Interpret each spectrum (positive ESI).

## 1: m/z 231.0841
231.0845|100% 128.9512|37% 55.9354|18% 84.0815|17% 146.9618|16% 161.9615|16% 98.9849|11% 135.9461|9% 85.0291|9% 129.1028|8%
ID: Likely inorganic or metal-containing ion. A better scan would help confirm this. (p = 0.78). Observed at 47 s.

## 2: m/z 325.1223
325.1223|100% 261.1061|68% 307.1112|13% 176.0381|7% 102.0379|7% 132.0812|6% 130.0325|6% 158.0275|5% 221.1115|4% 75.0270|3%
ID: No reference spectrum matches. Candidate ion formulas, none certain: C15H21N2O4S+ 0.32. Low-mass fragments fit 132.0812 C9H10N+. Observed at 138 s.

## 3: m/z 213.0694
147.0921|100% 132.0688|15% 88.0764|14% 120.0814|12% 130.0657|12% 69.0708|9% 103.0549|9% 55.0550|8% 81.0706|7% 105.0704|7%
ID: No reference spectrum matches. Candidate ion formulas, none certain: C9H13N2O2S+ 0.76. Under C9H13N2O2S+: peaks explained: 147.0921 C9H11N2+, 130.0657 C9H8N+, 120.0814 C8H10N+, 88.0764 C4H10NO+. Observed at 81 s.

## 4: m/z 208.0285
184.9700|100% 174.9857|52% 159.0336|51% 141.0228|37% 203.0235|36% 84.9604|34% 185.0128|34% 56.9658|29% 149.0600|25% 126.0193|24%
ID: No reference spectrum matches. Formula: undetermined. Observed at 66 s.

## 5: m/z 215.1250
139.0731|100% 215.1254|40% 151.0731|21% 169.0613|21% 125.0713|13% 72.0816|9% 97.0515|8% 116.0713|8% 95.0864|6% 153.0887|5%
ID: Best ion formula, uncertain: C7H15N6O2+. (p = 0.59). Observed at 41 s.
Ranked candidates for C7H14N6O2 [M+H]+: 2-N,4-N-bis(methoxymethyl)-1,3,5-triazine-2,4,6-triamine, COCNc1nc(N)nc(NCOC)n1 (0.19); 2-N,2-N-bis(methoxymethyl)-1,3,5-triazine-2,4,6-triamine, COCN(COC)c1nc(N)nc(N)n1 (0.09); other (0.72)

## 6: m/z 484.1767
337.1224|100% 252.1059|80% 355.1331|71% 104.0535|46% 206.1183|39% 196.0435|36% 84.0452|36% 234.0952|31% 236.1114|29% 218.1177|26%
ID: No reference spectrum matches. Formula: undetermined. Low-mass fragments fit 84.0452 C4H6NO+. Observed at 146 s.

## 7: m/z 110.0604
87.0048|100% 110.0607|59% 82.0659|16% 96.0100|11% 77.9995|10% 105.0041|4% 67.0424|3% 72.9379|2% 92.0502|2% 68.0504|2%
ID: Best ion formula, uncertain: C6H8NO+. Some main peaks are unassigned, so the spectrum may be mixed. Observed at 30 s.

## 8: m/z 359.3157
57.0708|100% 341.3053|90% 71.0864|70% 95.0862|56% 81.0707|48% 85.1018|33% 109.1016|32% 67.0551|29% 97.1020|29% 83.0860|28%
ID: Probably MG 18:0, C21H42O4, as [M+H]+. (p = 0.74). Observed at 51 s.

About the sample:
Species: Mus musculus
Acquired on: Q Exactive Plus
Preparation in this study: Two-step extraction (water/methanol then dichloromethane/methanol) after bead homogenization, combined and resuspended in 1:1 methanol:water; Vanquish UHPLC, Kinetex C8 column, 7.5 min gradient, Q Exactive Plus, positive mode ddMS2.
Health: healthy
Material: lung tissue
Extract: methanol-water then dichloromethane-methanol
Latitude and longitude as deposited: 35.19 N, 97.44 W
Method: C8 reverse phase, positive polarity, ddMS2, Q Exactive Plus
Treatment: uninfected control
Dataset: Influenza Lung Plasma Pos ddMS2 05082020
